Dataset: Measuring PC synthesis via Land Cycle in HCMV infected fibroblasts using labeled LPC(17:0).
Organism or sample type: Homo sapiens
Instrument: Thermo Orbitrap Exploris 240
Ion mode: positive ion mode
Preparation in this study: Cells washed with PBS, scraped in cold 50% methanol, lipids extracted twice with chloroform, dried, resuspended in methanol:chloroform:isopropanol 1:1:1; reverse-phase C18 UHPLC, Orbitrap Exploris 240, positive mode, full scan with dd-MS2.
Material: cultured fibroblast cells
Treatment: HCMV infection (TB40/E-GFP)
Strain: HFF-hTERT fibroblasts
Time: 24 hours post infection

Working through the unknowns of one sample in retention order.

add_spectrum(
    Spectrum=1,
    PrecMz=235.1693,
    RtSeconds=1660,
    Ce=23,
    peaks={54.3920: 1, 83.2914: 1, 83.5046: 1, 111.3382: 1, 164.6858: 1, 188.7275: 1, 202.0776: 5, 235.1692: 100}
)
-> Ion formula probably C15H23O2+. This scan alone may not settle the call.

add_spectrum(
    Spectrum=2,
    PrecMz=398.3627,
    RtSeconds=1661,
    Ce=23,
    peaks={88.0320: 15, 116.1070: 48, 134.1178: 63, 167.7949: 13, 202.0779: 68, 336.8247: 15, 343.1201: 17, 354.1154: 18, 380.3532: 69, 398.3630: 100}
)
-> C24H48NO3+; most likely C24H47NO3 as [M+H]+. No structure assigned.
Peak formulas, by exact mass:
116.1070 C6H14NO+
134.1178 C6H16NO2+
380.3532 C24H46NO2+ (H2O lost)
398.3630 C24H48NO3+ precursor

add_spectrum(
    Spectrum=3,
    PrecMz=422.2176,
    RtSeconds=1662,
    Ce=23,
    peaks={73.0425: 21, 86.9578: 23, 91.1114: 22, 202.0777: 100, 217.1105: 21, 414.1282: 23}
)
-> Ion formula probably C22H32NO7+. This scan alone may not settle the call.
Peak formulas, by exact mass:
217.1105 C13H15NO2+•
